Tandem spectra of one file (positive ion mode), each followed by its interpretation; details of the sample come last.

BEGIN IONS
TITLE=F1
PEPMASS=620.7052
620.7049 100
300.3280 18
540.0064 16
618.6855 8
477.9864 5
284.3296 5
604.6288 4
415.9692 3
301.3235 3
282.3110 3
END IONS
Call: Reads as inorganic or metal-containing ion. This scan alone may not settle the call. It comes off at 11.3 min.

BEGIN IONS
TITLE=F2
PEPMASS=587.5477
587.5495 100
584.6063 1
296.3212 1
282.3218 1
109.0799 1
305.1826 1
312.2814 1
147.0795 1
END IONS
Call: Composition C36H72N2NaO2+; not identified further. Another ion of the same compound would help confirm this. It comes off at 11.4 min.

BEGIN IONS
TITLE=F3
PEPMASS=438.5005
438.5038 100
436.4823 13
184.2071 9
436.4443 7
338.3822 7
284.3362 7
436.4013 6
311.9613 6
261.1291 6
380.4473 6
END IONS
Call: Tentative composition C30H64N+. This scan alone may not settle the call. It comes off at 11.4 min.

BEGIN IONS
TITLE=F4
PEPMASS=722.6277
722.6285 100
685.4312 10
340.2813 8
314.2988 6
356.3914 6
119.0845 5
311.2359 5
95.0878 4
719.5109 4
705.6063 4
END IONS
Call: Tentative composition C42H85NNaO6+. Another ion of the same compound would help confirm this. It comes off at 11.5 min.

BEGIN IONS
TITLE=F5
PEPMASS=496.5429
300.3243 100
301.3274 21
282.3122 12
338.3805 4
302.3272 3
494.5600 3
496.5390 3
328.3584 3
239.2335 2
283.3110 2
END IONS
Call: Tentative composition C33H70NO+. This scan alone may not settle the call. It comes off at 11.6 min.

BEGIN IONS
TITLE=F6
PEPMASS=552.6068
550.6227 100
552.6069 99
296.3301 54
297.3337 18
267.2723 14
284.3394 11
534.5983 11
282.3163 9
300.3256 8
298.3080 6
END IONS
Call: Tentative composition C37H78NO+. It comes off at 11.6 min.

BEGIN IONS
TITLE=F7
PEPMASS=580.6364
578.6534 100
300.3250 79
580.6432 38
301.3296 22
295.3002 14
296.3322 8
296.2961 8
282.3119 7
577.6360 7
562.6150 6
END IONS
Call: Tentative composition C39H82NO+. This scan alone may not settle the call. It comes off at 11.7 min.

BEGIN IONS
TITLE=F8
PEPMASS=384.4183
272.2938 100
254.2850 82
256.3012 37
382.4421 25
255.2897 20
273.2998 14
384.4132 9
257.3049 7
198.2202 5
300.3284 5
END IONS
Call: Tentative composition C25H54NO+. It comes off at 11.7 min.
Fragment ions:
- 254.2850 C17H36N+
- 256.3012 C17H38N+
- 272.2938 C17H38NO+

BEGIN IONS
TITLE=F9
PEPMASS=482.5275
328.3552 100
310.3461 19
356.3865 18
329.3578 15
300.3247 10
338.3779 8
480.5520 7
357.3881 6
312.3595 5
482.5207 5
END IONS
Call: Composition C32H68NO+; not identified further. This scan alone may not settle the call. It comes off at 11.7 min.

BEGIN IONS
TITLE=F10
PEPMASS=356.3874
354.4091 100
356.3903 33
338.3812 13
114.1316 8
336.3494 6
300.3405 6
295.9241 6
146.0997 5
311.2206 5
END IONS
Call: Tentative composition C23H50NO+. This scan alone may not settle the call. It comes off at 11.8 min.

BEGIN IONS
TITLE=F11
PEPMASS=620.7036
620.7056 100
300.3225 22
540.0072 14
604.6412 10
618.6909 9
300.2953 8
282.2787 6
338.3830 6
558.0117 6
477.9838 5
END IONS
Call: Reads as inorganic or metal-containing ion. This scan alone may not settle the call. It comes off at 11.8 min.

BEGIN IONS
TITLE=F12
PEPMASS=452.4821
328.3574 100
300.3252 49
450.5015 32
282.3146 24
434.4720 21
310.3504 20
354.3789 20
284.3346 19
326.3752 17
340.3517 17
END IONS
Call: Tentative composition C30H62NO+. It comes off at 11.8 min.
Fragment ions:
- 282.3146 C19H40N+
- 300.3252 C19H42NO+
- 328.3574 C21H46NO+
- 434.4720 C30H60N+ (loss of H2O)

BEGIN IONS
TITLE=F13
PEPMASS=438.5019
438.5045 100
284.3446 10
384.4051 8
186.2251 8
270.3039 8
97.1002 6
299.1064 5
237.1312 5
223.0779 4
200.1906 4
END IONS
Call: Tentative composition C30H64N+. This scan alone may not settle the call. It comes off at 11.9 min.

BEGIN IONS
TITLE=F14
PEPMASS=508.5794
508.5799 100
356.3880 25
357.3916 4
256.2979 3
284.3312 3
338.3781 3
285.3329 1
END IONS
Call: Tentative composition C35H74N+. This scan alone may not settle the call. It comes off at 12.0 min.

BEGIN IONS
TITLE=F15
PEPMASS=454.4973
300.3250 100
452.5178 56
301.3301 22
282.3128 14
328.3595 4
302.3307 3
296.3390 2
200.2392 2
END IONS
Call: Tentative composition C30H64NO+. It comes off at 12.1 min.
Fragment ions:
- 300.3250 C19H42NO+
- 328.3595 C21H46NO+

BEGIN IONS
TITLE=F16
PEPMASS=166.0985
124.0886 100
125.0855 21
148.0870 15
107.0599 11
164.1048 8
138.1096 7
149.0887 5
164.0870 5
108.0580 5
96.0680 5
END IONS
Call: Tentative composition C8H12N3O+. It comes off at 12.2 min.

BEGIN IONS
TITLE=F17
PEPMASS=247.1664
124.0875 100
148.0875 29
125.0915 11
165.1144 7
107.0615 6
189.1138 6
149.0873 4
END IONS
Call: Tentative composition C12H19N6+. It comes off at 12.3 min.
Fragment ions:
- 107.0615 C6H7N2+
- 124.0875 C6H10N3+
- 148.0875 C8H10N3+ (loss of C4H9N3)
- 165.1144 C8H13N4+ (loss of C4H6N2)
- 189.1138 C10H13N4+ (loss of C2H6N2)

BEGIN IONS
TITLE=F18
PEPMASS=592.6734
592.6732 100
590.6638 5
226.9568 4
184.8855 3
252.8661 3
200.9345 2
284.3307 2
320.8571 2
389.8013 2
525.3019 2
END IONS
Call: Tentative composition C41H86N+. This scan alone may not settle the call. It comes off at 12.3 min.

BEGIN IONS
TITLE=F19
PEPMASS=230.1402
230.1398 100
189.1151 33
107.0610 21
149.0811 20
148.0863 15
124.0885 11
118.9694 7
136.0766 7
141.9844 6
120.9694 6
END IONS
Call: Tentative composition C12H16N5+. This scan alone may not settle the call. It comes off at 12.4 min.

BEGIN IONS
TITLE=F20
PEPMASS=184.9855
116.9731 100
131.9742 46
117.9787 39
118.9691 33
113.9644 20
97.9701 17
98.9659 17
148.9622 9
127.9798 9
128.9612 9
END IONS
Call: Reads as inorganic or metal-containing ion. It comes off at 12.4 min.

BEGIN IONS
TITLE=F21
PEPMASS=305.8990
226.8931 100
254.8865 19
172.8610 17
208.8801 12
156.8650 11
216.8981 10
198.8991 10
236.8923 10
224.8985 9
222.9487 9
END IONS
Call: Reads as inorganic or metal-containing ion. It comes off at 12.5 min.

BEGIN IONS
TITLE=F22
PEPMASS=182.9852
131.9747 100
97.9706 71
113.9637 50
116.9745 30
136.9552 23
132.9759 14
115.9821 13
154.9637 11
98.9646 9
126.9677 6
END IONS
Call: Reads as inorganic or metal-containing ion. It comes off at 12.6 min.

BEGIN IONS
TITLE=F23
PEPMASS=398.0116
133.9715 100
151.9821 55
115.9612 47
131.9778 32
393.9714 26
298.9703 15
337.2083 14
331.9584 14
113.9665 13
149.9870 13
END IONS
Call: Reads as inorganic or metal-containing ion. It comes off at 12.9 min.

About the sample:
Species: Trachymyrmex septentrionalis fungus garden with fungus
Instrument: maXis
Strain: JKS1884
Extract: dichloromethane-methanol 2:1
Method: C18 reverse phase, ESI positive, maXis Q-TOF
Material: fungus garden
Dataset: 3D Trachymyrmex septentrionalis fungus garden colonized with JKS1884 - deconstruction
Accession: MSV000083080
